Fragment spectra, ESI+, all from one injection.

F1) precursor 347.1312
* 185.0430 [12] = C6H10NaO5+
* 185.0784 [100] = C7H14NaO4+
* 347.1307 [11] = C13H24NaO9+ (precursor)
Annotation: Ion formula probably C13H24NaO9+. Confidence 0.68. Collision energy 27.5.

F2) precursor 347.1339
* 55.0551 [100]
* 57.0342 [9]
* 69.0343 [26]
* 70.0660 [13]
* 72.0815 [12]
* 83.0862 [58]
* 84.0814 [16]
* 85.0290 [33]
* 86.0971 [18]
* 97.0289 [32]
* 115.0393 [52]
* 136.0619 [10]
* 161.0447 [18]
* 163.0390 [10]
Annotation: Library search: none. No formula scored well. Low-mass fragments fit 161.0447 C6H9O5+, 136.0619 C5H6N5+, 115.0393 C5H7O3+, 97.0289 C5H5O2+. Collision energy 27.5.

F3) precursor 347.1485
* 69.0342 [54] = C4H5O+
* 81.0341 [23] = C5H5O+
* 91.0547 [19] = C7H7+
* 93.0703 [70] = C7H9+
* 105.0702 [46] = C8H9+
* 107.0859 [100] = C8H11+
* 135.1168 [53] = C10H15+
* 145.1012 [19] = C11H13+
* 147.1167 [21] = C11H15+
* 163.1117 [32] = C11H15O+
* 193.1223 [24] = C12H17O2+
* 243.1378 [26] = C16H19O2+
* 261.1484 [56] = C16H21O3+
* 347.1486 [42] = C19H23O6+ (precursor)
Annotation: Ion formula probably C19H23O6+. Confidence 0.80. Collision energy 27.5.

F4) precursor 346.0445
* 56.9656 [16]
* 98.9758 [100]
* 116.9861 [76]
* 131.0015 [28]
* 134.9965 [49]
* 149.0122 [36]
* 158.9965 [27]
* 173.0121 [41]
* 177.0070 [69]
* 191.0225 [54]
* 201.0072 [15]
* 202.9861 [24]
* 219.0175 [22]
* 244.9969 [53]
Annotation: Reads as metal adduct ion. Confidence 0.80. Collision energy 27.5.

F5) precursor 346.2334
* 56.0503 [9] = C3H6N+
* 58.0659 [4] = C3H8N+
* 69.0707 [6] = C5H9+
* 70.0660 [4]
* 74.0608 [25] = C3H8NO+
* 84.0450 [7] = C4H6NO+
* 86.0970 [55] = C5H12N+
* 101.0713 [22] = C4H9N2O+
* 124.1121 [3]
* 142.1226 [11] = C8H16NO+
* 143.1180 [6] = C7H15N2O+
* 187.1440 [100] = C9H19N2O2+
* 215.1388 [22] = C10H19N2O3+
Annotation: [M+H]+ of C16H31N3O5; a weak lead is Thr-Leu-Ile, CCC(C)C(NC(=O)C(CC(C)C)NC(=O)C(N)C(C)O)C(=O)O or something close to it. Confidence 0.52. Collision energy 27.5.
Candidates for C16H31N3O5 [M+H]+, with the chance of each: Thr-Ile-Ile, CCC(C)C(NC(=O)C(NC(=O)C(N)C(C)O)C(C)CC)C(=O)O (0.13); Thr-Ile-Leu, CCC(C)C(NC(=O)C(N)C(C)O)C(=O)NC(CC(C)C)C(=O)O (0.07); Thr-Leu-Ile, CCC(C)C(NC(=O)C(CC(C)C)NC(=O)C(N)C(C)O)C(=O)O (0.05); not listed (0.75)

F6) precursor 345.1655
* 72.0815 [22] = C4H10N+
* 81.0340 [11] = C5H5O+
* 83.0498 [27] = C5H7O+
* 84.0450 [57] = C4H6NO+
* 84.0813 [11] = C5H10N+
* 98.0604 [10] = C5H8NO+
* 114.0553 [13] = C5H8NO2+
* 126.0551 [19] = C6H8NO2+
* 130.0499 [100] = C5H8NO3+
* 142.0498 [10] = C6H8NO3+
* 147.0763 [59] = C5H11N2O3+
* 159.0765 [17] = C6H11N2O3+
* 189.0869 [9] = C7H13N2O4+
* 227.1029 [14] = C10H15N2O4+
Annotation: C15H25N2O7+; most likely C15H24N2O7 as [M+H]+. No structure assigned. Confidence 0.71. Collision energy 27.5.

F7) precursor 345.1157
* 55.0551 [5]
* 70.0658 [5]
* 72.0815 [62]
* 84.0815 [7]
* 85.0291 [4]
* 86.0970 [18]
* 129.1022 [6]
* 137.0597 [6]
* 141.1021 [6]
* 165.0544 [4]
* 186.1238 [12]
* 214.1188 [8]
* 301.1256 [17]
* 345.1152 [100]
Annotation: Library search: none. No formula scored well. Precursor loses CO2 to 301.1256. Low-mass fragments fit 141.1021 C7H13N2O+, 129.1022 C6H13N2O+. Collision energy 27.5.

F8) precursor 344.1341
* 69.0342 [5] = C4H5O+
* 85.0291 [19] = C4H5O2+
* 86.0970 [4]
* 91.0547 [6] = C7H7+
* 97.0288 [4] = C5H5O2+
* 119.0494 [19] = C8H7O+
* 123.0442 [3]
* 145.0497 [4]
* 147.0441 [100] = C9H7O2+
* 165.0547 [51] = C9H9O3+
Annotation: [M+NH4]+ of C15H18O8; a weak lead is Coumaroyl Hexoside, O=C(C=Cc1ccc(O)cc1)OC1OC(CO)C(O)C(O)C1O or something close to it. Confidence 0.54. Collision energy 27.5.
Candidates for C15H18O8 [M+NH4]+, with the chance of each: Coumaroyl Hexoside, O=C(C=Cc1ccc(O)cc1)OC1OC(CO)C(O)C(O)C1O (0.54); O=C(C=Cc1ccccc1O)OC1OC(CO)C(O)C(O)C1O (0.05); O=C(C=Cc1ccc(O)cc1)OCC1OC(O)C(O)C(O)C1O (0.04); O=C(O)C=Cc1ccc(OC2OC(CO)C(O)C(O)C2O)cc1 (0.04); not listed (0.33)

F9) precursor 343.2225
* 55.0551 [22] = C4H7+
* 67.0550 [21] = C5H7+
* 69.0707 [21] = C5H9+
* 81.0706 [49] = C6H9+
* 83.0862 [21] = C6H11+
* 84.0450 [62] = C4H6NO+
* 95.0860 [56] = C7H11+
* 119.0859 [16] = C9H11+
* 130.0500 [31] = C5H8NO3+
* 161.1326 [26] = C12H17+
* 214.1801 [100] = C12H24NO2+
* 280.1909 [28] = C16H26NO3+
* 326.1958 [53] = C17H28NO5+
* 343.2232 [50] = C17H31N2O5+ (precursor)
Annotation: C17H31N2O5+; most likely C17H30N2O5 as [M+H]+. No structure assigned. Confidence 0.82. Collision energy 27.5.

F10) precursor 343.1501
* 67.0425 [13]
* 69.0343 [15] = C4H5O+
* 74.0245 [20] = C2H4NO2+
* 81.0342 [31] = C5H5O+
* 82.0658 [100] = C5H8N+
* 84.0814 [16] = C5H10N+
* 99.0447 [19] = C5H7O2+
* 100.0761 [14] = C5H10NO+
* 118.0502 [13] = C4H8NO3+
* 120.0810 [19] = C8H10N+
* 146.0448 [61] = C5H8NO4+
* 182.0812 [23] = C9H12NO3+
* 228.0864 [28] = C10H14NO5+
* 295.1289 [13] = C14H19N2O5+
Annotation: Ion formula probably C15H23N2O7+. Confidence 0.53. Collision energy 27.5.

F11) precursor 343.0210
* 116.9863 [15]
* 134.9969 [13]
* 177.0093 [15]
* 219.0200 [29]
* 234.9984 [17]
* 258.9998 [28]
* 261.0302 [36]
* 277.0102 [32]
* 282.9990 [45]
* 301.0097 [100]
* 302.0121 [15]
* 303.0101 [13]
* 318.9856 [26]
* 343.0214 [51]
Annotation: Reads as metal adduct ion. Confidence 0.54. Collision energy 27.5.

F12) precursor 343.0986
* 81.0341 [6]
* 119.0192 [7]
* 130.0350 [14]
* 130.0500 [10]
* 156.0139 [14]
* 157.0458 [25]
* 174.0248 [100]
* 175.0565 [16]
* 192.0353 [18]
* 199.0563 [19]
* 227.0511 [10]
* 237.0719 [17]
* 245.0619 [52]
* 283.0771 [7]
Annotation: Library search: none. No formula scored well. Low-mass fragments fit 130.0500 C5H8NO3+. Collision energy 27.5.

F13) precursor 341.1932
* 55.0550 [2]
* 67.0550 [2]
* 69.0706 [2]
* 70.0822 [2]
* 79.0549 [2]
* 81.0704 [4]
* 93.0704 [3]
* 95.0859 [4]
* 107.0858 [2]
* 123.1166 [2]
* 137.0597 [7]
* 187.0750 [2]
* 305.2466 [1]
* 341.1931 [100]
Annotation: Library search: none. No formula scored well. Low-mass fragments fit 137.0597 C8H9O2+, 123.1166 C9H15+, 107.0858 C8H11+, 95.0859 C7H11+, 93.0704 C7H9+. Collision energy 27.5.

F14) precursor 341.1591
* 55.0550 [42] = C4H7+
* 67.0550 [22] = C5H7+
* 69.0342 [37] = C4H5O+
* 69.0706 [100] = C5H9+
* 81.0341 [30] = C5H5O+
* 81.0705 [29] = C6H9+
* 83.0861 [23] = C6H11+
* 93.0704 [31] = C7H9+
* 95.0859 [23] = C7H11+
* 100.1125 [35]
* 105.0703 [21] = C8H9+
* 111.0807 [75] = C7H11O+
* 137.0596 [48] = C8H9O2+
* 139.1116 [26] = C9H15O+
Annotation: Ion formula probably C17H25O7+. Confidence 0.67. Collision energy 27.5.

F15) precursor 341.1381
* 55.0551 [16] = C4H7+
* 81.0706 [13] = C6H9+
* 91.0547 [12] = C7H7+
* 100.1125 [37]
* 137.0597 [100] = C8H9O2+
* 175.0753 [26] = C11H11O2+
* 187.0755 [27] = C12H11O2+
* 211.0750 [15] = C14H11O2+
* 248.0833 [17] = C17H12O2+•
* 263.1067 [15] = C18H15O2+
* 271.0963 [25] = C16H15O4+
* 291.1010 [37] = C19H15O3+
* 323.1262 [20]
* 341.1398 [24] = C20H21O5+ (precursor)
Annotation: [M+H-H2O]+ of C20H22O6; a weak lead is pinoresinol, COc1cc(C2OCC3C(c4ccc(O)c(OC)c4)OCC23)ccc1O or something close to it. Confidence 0.58. Collision energy 27.5.
Candidates for C20H22O6 [M+H-H2O]+, with the chance of each: pinoresinol, COc1cc(C2OCC3C(c4ccc(O)c(OC)c4)OCC23)ccc1O (0.32); COc1ccc(C2OCC3C(c4ccc(OC)c(O)c4)OCC23)cc1O (0.10); COc1ccc(C2OCC3C(c4ccc(O)c(OC)c4)OCC23)cc1O (0.06); COc1cc(C2c3cc(O)c(OC)cc3CC3C(O)OCC23)ccc1O (0.06); not listed (0.46)

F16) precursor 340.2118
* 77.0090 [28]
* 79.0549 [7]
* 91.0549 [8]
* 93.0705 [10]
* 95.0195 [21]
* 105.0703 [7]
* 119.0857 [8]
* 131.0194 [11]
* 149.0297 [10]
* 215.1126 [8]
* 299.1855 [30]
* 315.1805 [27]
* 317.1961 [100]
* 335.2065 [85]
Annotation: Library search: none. No formula scored well. Low-mass fragments fit 119.0857 C9H11+, 105.0703 C8H9+. Collision energy 27.5.

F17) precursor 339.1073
* 91.0548 [13] = C7H7+
* 119.0493 [29] = C8H7O+
* 147.0441 [100] = C9H7O2+
* 163.0391 [4] = C9H7O3+
Annotation: [M+H]+ of C16H18O8; a weak lead is 4-P-Coumaroylquinic acid, O=C(C=Cc1ccc(O)cc1)OC1C(O)CC(O)(C(=O)O)CC1O or something close to it. Confidence 0.56. Collision energy 27.5.
Candidates for C16H18O8 [M+H]+, with the chance of each: O=C(C=Cc1ccc(O)cc1)OC1CC(O)(C(=O)O)CC(O)C1O (0.30); 4-P-Coumaroylquinic acid, O=C(C=Cc1ccc(O)cc1)OC1C(O)CC(O)(C(=O)O)CC1O (0.12); not listed (0.58)

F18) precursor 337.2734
* 55.0551 [36] = C4H7+
* 57.0344 [24] = C3H5O+
* 67.0550 [82] = C5H7+
* 69.0707 [42] = C5H9+
* 79.0549 [19] = C6H7+
* 81.0705 [73] = C6H9+
* 83.0861 [23] = C6H11+
* 91.0548 [12] = C7H7+
* 93.0704 [19] = C7H9+
* 95.0860 [56] = C7H11+
* 97.1016 [11] = C7H13+
* 107.0860 [9] = C8H11+
* 109.1014 [20] = C8H13+
* 337.2735 [100] = C21H37O3+ (precursor)
Annotation: Likely the lipid MG 18:2 (C21H38O4, [M+H-H2O]+). Confidence 0.70. Collision energy 27.5.

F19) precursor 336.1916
* 86.0970 [93] = C5H12N+
* 103.0544 [3]
* 120.0810 [100] = C8H10N+
* 143.1179 [70] = C7H15N2O+
* 146.0600 [4]
* 166.0863 [27] = C9H12NO2+
* 171.1128 [15] = C8H15N2O2+
* 177.1022 [24] = C10H13N2O+
* 205.0974 [5] = C11H13N2O2+
Annotation: [M+H]+ of C17H25N3O4; a weak lead is Gly-Leu-Phe, CC(C)CC(NC(=O)CN)C(=O)NC(Cc1ccccc1)C(=O)O or something close to it. Confidence 0.51. Collision energy 27.5.
Candidates for C17H25N3O4 [M+H]+, with the chance of each: Gly-Leu-Phe, CC(C)CC(NC(=O)CN)C(=O)NC(Cc1ccccc1)C(=O)O (0.29); Gly-Phe-Leu, CC(C)CC(NC(=O)C(Cc1ccccc1)NC(=O)CN)C(=O)O (0.05); Gly-Phe-Ile, CCC(C)C(NC(=O)C(Cc1ccccc1)NC(=O)CN)C(=O)O (0.05); Gly-Ile-Phe, CCC(C)C(NC(=O)CN)C(=O)NC(Cc1ccccc1)C(=O)O (0.05); not listed (0.56)

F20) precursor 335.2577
* 55.0551 [22] = C4H7+
* 57.0344 [24] = C3H5O+
* 67.0550 [86] = C5H7+
* 69.0707 [19] = C5H9+
* 79.0549 [45] = C6H7+
* 81.0705 [72] = C6H9+
* 91.0548 [24] = C7H7+
* 93.0704 [44] = C7H9+
* 95.0860 [63] = C7H11+
* 105.0704 [17] = C8H9+
* 107.0860 [23] = C8H11+
* 109.1015 [24] = C8H13+
* 121.1015 [20] = C9H13+
* 335.2578 [100] = C21H35O3+ (precursor)
Annotation: Tentatively the lipid MG 18:3 (C21H36O4, [M+H-H2O]+). Confidence 0.60. Collision energy 27.5.

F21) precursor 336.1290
* 69.0343 [6] = C4H5O+
* 70.0659 [7] = C4H8N+
* 85.0291 [17] = C4H5O2+
* 87.0083 [5] = C3H3O3+
* 88.0763 [100] = C4H10NO+
* 95.0498 [3]
* 105.0187 [4] = C3H5O4+
* 109.0289 [4] = C6H5O2+
* 127.0392 [8] = C6H7O3+
* 135.0442 [5] = C8H7O2+
* 145.0285 [4] = C9H5O2+
* 163.0391 [26] = C9H7O3+
Annotation: Ion formula probably C13H22NO9+. Confidence 0.68. Collision energy 27.5.

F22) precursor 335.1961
* 55.0549 [4] = C4H7+
* 67.0550 [6] = C5H7+
* 69.0705 [5] = C5H9+
* 81.0704 [11] = C6H9+
* 86.0970 [37] = C5H12N+
* 93.0703 [6] = C7H9+
* 95.0859 [6] = C7H11+
* 105.0701 [4] = C8H9+
* 107.0858 [4] = C8H11+
* 120.0810 [100] = C8H10N+
* 121.0648 [4] = C8H9O+
* 128.1073 [13] = C7H14NO+
* 151.1114 [5] = C10H15O+
* 180.1019 [49] = C10H14NO2+
Annotation: [M+H]+ of C18H26N2O4; a weak lead is COC(=O)C(Cc1ccccc1)NC(=O)C(CC(C)C)NC(C)=O or something close to it. Confidence 0.59. Collision energy 27.5.
Candidates for C18H26N2O4 [M+H]+, with the chance of each: COC(=O)C(Cc1ccccc1)NC(=O)C(CC(C)C)NC(C)=O (0.59); not listed (0.41)

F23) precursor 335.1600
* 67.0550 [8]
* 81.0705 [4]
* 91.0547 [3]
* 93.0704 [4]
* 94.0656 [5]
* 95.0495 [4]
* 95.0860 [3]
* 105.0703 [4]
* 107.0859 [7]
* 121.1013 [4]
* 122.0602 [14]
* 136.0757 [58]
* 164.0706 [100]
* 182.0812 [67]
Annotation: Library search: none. Tentative formulas, best first: C17H23N2O5+ (score 0.65, explains 84%). The first would be C17H22N2O5 as [M+H]+. If C17H23N2O5+: peaks explained: 182.0812 C9H12NO3+, 164.0706 C9H10NO2+, 136.0757 C8H10NO+, 122.0602 C7H8NO+, 121.1013 C9H13+, 107.0859 C8H11+, 94.0656 C6H8N+, 93.0704 C7H9+, 67.0550 C5H7+. Collision energy 27.5.

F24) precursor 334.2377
* 81.0705 [3] = C6H9+
* 93.0704 [2] = C7H9+
* 103.0545 [2] = C8H7+
* 107.0498 [2] = C7H7O+
* 118.0654 [6] = C8H8N+
* 131.0494 [3] = C9H7O+
* 132.0810 [3] = C9H10N+
* 146.0960 [3] = C10H12N+
* 162.0914 [6] = C10H12NO+
* 176.1068 [7] = C11H14NO+
* 190.1226 [3] = C12H16NO+
* 272.2008 [10] = C18H26NO+
* 290.2109 [3] = C18H28NO2+
* 334.2376 [100] = C20H32NO3+ (precursor)
Annotation: Ion formula probably C20H32NO3+. This spectrum alone may not be enough to confirm it. Confidence 0.56. Collision energy 27.5.

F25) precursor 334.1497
* 69.0342 [13] = C4H5O+
* 69.8950 [15]
* 70.0658 [11] = C4H8N+
* 74.0608 [10] = C3H8NO+
* 81.0705 [23] = C6H9+
* 85.0291 [21] = C4H5O2+
* 86.0971 [13] = C5H12N+
* 109.0651 [21] = C7H9O+
* 126.0915 [44] = C7H12NO+
* 127.0755 [20] = C7H11O2+
* 130.0863 [11] = C6H12NO2+
* 154.0862 [65] = C8H12NO2+
* 155.0702 [40] = C8H11O3+
* 172.0967 [100] = C8H14NO3+
Annotation: C14H24NO8+; most likely C14H23NO8 as [M+H]+. No structure assigned. Confidence 0.74. Collision energy 27.5.

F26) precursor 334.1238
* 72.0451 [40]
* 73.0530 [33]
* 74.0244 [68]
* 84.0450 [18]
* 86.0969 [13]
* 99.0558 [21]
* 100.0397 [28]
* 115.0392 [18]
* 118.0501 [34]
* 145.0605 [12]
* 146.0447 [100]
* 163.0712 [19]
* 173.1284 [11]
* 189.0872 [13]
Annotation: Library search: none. No formula scored well. Low-mass fragments fit 173.1284 C8H17N2O2+, 146.0447 C5H8NO4+, 145.0605 C5H9N2O3+, 118.0501 C4H8NO3+, 115.0392 C5H7O3+, 100.0397 C4H6NO2+, 99.0558 C4H7N2O+, 86.0969 C5H12N+. Collision energy 27.5.

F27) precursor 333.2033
* 57.0341 [1] = C3H5O+
* 57.0706 [2] = C4H9+
* 79.0548 [1] = C6H7+
* 87.0447 [4] = C4H7O2+
* 88.0478 [1]
* 91.0548 [1] = C7H7+
* 98.9846 [2]
* 105.0702 [2] = C8H9+
* 133.1010 [1] = C10H13+
* 137.0599 [1] = C8H9O2+
* 193.0505 [1]
* 271.2824 [1]
* 315.1813 [1]
* 333.2035 [100] = C18H30NaO4+ (precursor)
Annotation: Ion formula probably C18H30NaO4+. This spectrum alone may not be enough to confirm it. Confidence 0.69. Collision energy 27.5.

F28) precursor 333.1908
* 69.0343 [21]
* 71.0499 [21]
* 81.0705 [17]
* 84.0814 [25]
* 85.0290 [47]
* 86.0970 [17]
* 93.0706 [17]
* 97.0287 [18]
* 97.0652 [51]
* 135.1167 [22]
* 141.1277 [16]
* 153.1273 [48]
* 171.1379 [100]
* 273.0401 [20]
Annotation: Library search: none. No formula scored well. Precursor loses C6H10O5 to 171.1379, C6H12O6 to 153.1273. Low-mass fragments fit 171.1379 C10H19O2+, 153.1273 C10H17O+, 141.1277 C9H17O+, 135.1167 C10H15+, 97.0652 C6H9O+, 97.0287 C5H5O2+. Collision energy 27.5.

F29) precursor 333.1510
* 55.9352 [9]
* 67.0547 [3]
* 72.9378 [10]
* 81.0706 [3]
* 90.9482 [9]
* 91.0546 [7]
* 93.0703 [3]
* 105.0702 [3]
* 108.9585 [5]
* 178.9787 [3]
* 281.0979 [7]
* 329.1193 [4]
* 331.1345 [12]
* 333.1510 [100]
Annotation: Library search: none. No formula scored well. Low-mass fragments fit 105.0702 C8H9+, 93.0703 C7H9+, 91.0546 C7H7+, 67.0547 C5H7+. Possible markers: 91.0546 (benzyl or tropylium). Collision energy 27.5.

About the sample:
Source given for the study: Hemerocallis fulva
Mass spectrometer: Q Exactive
Title: Reference metabolome of Hemerocallis fulva, several tissues, redundant spectra removed
